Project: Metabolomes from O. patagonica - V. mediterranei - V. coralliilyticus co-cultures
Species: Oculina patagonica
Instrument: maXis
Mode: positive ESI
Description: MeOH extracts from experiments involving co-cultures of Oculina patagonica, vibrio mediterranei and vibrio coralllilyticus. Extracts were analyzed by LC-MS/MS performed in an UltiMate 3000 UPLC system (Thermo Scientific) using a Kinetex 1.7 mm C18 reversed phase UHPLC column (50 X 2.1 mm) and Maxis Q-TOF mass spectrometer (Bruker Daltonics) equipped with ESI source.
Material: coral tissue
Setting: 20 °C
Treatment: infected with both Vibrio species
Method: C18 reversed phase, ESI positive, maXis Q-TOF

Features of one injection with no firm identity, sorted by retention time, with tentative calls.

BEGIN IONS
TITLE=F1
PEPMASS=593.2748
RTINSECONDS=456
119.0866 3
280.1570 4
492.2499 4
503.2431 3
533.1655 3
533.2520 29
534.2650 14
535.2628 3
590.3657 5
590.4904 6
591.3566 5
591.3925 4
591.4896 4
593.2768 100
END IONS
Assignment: Ion formula probably C35H37N4O5+. Another ion of the same compound would help confirm this.

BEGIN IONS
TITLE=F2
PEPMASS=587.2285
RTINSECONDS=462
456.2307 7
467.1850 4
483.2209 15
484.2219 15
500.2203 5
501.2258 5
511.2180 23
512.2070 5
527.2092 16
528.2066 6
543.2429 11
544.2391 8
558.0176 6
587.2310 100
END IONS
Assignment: Ion formula probably C35H31N4O5+. This scan alone may not settle the call.
Peak assignments: 587.2310 precursor; 543.2429 C34H31N4O3+ loss of CO2; 527.2092 C33H27N4O3+ loss of C2H4O2; 456.2307 C33H30NO+
Ranked candidates for C35H30N4O5 [M+H]+: C=CC1=C(C)c2cc3[nH]c(c(C=CC(=O)O)c3C)c3c4nc(cc5[nH]c(cc1n2)c(C)c5C=C)C(C)=C4C(=O)C3C(=O)OC, p=27%; other, p=73%

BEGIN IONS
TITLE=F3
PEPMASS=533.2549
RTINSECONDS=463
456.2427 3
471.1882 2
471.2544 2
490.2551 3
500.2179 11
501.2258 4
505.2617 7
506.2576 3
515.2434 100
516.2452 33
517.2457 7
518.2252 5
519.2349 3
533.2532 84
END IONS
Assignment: Ion formula probably C33H33N4O3+.
Peak assignments: 533.2532 precursor; 515.2434 C33H31N4O2+ loss of H2O; 505.2617 C32H33N4O2+ loss of CO

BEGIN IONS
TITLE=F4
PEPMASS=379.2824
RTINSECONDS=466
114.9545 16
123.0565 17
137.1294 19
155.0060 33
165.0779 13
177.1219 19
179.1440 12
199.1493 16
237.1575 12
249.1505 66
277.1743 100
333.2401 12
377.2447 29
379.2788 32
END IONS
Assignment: Neutral losses: C2H6O to 333.2401. No confident formula. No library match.

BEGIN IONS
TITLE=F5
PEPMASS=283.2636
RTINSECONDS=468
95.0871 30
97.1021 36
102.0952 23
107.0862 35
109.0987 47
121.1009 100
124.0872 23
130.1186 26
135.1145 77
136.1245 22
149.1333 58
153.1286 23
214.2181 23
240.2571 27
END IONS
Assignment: Ion formula C18H35O2+; adduct and structure open. Some main peaks are unassigned, so the spectrum may be mixed.

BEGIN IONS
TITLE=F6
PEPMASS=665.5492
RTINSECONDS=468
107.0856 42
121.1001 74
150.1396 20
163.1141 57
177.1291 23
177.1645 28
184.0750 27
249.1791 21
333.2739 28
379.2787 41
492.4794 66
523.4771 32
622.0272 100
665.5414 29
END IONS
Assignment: By mass alone: 107.0856 C8H11+. No confident formula. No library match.

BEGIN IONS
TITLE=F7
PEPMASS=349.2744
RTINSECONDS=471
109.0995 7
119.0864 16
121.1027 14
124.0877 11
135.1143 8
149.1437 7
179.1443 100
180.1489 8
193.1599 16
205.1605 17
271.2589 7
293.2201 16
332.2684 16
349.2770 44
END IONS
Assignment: Ion formula probably C22H37O3+.
Peak assignments: 349.2770 precursor; 205.1605 C14H21O+; 193.1599 C13H21O+; 179.1443 C12H19O+; 119.0864 C9H11+
Ranked candidates for C22H36O3 [M+H]+: 12,15-Epoxy-13,14-dimethyleicosa-10,12,14-trienoic acid, CCCCCc1oc(C=CCCCCCCCCC(=O)O)c(C)c1C, p=10%; 13-(5-pentylfuran-2-yl)tridec-8-enoic acid, CCCCCc1ccc(CCCCC=CCCCCCCC(=O)O)o1, p=4%; other, p=86%

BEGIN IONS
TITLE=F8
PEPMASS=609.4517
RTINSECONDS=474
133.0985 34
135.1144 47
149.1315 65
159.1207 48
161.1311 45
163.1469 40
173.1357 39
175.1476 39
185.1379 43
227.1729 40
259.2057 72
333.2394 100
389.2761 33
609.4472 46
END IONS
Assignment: Ion formula C39H61O5+; adduct and structure open. This scan alone may not settle the call.

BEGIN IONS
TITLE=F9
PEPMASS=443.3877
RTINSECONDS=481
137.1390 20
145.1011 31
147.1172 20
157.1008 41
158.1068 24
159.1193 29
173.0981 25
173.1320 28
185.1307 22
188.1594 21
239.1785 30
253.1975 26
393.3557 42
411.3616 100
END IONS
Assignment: Ion formula C30H51O2+; adduct and structure open. Some main peaks are unassigned, so the spectrum may be mixed.

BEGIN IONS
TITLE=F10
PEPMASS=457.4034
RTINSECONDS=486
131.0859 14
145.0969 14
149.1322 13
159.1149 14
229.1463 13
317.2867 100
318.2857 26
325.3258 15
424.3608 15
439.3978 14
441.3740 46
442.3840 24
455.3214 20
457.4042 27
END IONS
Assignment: Ion formula probably C31H53O2+.

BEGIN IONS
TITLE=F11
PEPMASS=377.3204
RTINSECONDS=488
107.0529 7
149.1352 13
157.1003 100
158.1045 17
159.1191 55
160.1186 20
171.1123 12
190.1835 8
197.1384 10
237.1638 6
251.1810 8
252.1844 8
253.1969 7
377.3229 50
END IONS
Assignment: Ion formula C28H41+; adduct and structure open. This scan alone may not settle the call.

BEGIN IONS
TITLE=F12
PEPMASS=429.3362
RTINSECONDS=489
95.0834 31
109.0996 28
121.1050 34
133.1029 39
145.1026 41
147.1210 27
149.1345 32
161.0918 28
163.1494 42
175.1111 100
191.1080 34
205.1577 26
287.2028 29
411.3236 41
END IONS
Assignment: Ion formula C28H45O3+; adduct and structure open. Some main peaks are unassigned, so the spectrum may be mixed.

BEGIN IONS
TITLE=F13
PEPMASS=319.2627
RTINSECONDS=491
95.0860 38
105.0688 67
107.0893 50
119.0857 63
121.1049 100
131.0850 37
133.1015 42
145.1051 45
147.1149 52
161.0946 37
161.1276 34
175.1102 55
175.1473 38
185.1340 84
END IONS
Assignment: Ion formula C21H35O2+; adduct and structure open. This scan alone may not settle the call. Some main peaks are unassigned, so the spectrum may be mixed.

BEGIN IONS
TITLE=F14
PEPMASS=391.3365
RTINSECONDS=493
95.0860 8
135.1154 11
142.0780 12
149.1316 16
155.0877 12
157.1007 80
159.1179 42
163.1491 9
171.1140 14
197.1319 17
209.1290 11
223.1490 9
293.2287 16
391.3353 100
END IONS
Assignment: Ion formula probably C29H43+. Another ion of the same compound would help confirm this.
Peak assignments: 391.3353 precursor; 293.2287 C22H29+ loss of C7H14; 223.1490 C17H19+; 197.1319 C15H17+; 163.1491 C12H19+; 159.1179 C12H15+; 157.1007 C12H13+; 149.1316 C11H17+; 95.0860 C7H11+

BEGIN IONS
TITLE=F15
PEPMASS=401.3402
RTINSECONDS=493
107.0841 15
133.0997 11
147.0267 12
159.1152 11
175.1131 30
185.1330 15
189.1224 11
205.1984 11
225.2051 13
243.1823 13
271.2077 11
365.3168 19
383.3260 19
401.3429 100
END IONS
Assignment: Ion formula C27H45O2+; adduct and structure open.

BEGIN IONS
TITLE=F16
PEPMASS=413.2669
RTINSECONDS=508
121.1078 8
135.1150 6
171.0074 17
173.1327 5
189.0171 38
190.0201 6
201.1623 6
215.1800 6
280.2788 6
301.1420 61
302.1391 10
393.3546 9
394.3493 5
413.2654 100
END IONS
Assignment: [M+Na]+ of C24H38O4; a weak lead is Dioctyl Phthalate, CCCCCCCCOC(=O)c1ccccc1C(=O)OCCCCCCCC or something close to it. Likely class: Benzene and substituted derivatives.
Peak assignments: 413.2654 precursor; 301.1420 C16H22NaO4+; 215.1800 C16H23+; 173.1327 C13H17+
Ranked candidates for C24H38O4 [M+Na]+: Dioctyl Phthalate, CCCCCCCCOC(=O)c1ccccc1C(=O)OCCCCCCCC, p=57%; Diisooctyl phthalate, CC(C)CCCCCOC(=O)c1ccccc1C(=O)OCCCCCC(C)C, p=6%; CCCCCCC(C)OC(=O)c1ccccc1C(=O)OC(C)CCCCCC, p=6%; other, p=31%

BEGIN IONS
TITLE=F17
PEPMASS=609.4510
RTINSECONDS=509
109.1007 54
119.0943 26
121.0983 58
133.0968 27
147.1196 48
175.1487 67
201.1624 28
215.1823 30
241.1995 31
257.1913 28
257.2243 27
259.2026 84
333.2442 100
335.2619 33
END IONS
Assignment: Ion formula C39H61O5+; adduct and structure open. This scan alone may not settle the call. Some main peaks are unassigned, so the spectrum may be mixed.

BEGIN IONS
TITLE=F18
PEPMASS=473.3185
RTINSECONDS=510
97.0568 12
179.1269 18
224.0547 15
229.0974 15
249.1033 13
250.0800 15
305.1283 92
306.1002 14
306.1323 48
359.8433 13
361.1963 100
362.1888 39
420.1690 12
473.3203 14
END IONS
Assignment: Ion formula C29H46O3P+; adduct and structure open. This scan alone may not settle the call.

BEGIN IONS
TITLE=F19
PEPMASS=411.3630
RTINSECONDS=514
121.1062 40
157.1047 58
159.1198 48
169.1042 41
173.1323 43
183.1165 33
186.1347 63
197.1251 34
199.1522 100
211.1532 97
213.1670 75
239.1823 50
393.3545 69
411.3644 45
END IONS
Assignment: Ion formula probably C29H47O+. Some main peaks are unassigned, so the spectrum may be mixed.

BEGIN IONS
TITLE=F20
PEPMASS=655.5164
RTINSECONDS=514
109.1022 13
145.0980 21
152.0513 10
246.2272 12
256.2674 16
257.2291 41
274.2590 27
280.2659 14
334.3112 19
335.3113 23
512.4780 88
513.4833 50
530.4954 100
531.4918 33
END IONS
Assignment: By mass alone: 109.1022 C8H13+. No confident formula. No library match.

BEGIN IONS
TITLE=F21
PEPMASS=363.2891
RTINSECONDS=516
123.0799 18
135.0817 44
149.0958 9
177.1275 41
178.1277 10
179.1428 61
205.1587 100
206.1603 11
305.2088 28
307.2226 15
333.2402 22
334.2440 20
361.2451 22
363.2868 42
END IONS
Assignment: Ion formula probably C23H39O3+.
Peak assignments: 363.2868 precursor; 333.2402 C21H33O3+ loss of C2H6; 305.2088 C19H29O3+ loss of C4H10; 205.1587 C14H21O+; 179.1428 C12H19O+; 177.1275 C12H17O+; 149.0958 C10H13O+; 135.0817 C9H11O+; 123.0799 C8H11O+

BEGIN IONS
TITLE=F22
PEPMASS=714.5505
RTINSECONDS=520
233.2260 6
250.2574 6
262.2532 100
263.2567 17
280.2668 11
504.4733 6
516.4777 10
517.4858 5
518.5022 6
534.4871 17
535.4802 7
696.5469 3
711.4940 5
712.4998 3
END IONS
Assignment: Tentatively the lipid HexCer 34:2;O3 (C40H75NO9, [M+H]+).
Peak assignments: 534.4871 C34H64NO3+; 516.4777 C34H62NO2+; 262.2532 C18H32N+; 233.2260 C17H29+

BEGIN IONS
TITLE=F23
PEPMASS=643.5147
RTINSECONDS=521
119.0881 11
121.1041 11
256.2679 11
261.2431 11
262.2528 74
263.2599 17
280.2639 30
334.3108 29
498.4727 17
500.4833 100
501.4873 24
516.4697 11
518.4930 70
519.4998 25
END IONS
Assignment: [M+H]+ of C36H71N2O5P; a weak lead is CCCCCCCCCC=CCCC=CC(O)C(COP(=O)(O)CCN)NC(=O)CCCCCCCCCCCCCCC or something close to it. Likely class: Sphingolipids.
Peak assignments: 518.4930 C34H64NO2+; 500.4833 C34H62NO+; 334.3108 C22H40NO+; 280.2639 C18H34NO+; 262.2528 C18H32N+
Ranked candidates for C36H71N2O5P [M+H]+: CCCCCCCCCC=CCCC=CC(O)C(COP(=O)(O)CCN)NC(=O)CCCCCCCCCCCCCCC, p=25%; other, p=75%

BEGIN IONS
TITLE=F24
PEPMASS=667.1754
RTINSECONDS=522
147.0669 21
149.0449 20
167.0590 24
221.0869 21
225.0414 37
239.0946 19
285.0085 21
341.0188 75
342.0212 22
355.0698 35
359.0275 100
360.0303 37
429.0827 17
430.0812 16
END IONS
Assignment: Likely siloxane background ion.

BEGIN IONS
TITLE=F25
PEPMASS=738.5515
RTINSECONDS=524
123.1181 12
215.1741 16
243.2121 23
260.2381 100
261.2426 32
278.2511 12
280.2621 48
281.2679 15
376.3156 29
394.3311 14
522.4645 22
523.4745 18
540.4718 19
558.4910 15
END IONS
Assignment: Ion formula probably C42H76NO9+.
Peak assignments: 558.4910 C36H64NO3+; 523.4745 C33H63O4+; 394.3311 C24H44NO3+; 280.2621 C18H34NO+; 260.2381 C18H30N+; 243.2121 C18H27+; 123.1181 C9H15+
Ranked candidates for C42H75NO9 [M+H]+: CCCCCCCCCCCCCCCCCCCCCCCC(=O)NC(COC1OC(CO)C(O)C(O)C1O)C(O)C(O)CCc1ccccc1, p=14%; CCCCCCCCCCCCCCCCCCCCCCCC(=O)NC(COC1OC(CO)C(O)C(O)C1O)C(O)C(O)Cc1ccc(C)cc1, p=6%; other, p=80%

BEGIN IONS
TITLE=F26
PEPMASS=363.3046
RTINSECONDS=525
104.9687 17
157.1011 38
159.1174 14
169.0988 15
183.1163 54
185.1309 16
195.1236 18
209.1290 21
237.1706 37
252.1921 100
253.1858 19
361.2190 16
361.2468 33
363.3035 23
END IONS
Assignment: By mass alone: 159.1174 C12H15+, 157.1011 C12H13+. No confident formula. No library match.

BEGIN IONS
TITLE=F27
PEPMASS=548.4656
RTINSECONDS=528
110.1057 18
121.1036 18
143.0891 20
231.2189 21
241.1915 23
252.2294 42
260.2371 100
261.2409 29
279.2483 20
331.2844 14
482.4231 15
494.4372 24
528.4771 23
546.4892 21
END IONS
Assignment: Ion formula probably C34H62NO4+. Some main peaks are unassigned, so the spectrum may be mixed.

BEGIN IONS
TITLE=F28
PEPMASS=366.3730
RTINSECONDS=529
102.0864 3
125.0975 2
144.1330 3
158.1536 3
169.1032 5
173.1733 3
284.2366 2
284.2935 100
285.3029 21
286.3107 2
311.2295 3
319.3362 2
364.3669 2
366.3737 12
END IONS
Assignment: Likely N-cyclohexyloctadecanamide, CCCCCCCCCCCCCCCCCC(=O)NC1CCCCC1 or a close isomer (C24H47NO, [M+H]+).
Peak assignments: 284.2935 C18H38NO+ loss of C6H10
Ranked candidates for C24H47NO [M+H]+: N-cyclohexyloctadecanamide, CCCCCCCCCCCCCCCCCC(=O)NC1CCCCC1, p=76%; other, p=24%

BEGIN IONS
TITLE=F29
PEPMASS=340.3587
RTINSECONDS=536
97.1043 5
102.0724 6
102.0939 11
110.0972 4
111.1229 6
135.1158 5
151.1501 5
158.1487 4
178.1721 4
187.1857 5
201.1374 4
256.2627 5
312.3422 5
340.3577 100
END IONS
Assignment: Ion formula probably C22H46NO+. This scan alone may not settle the call.
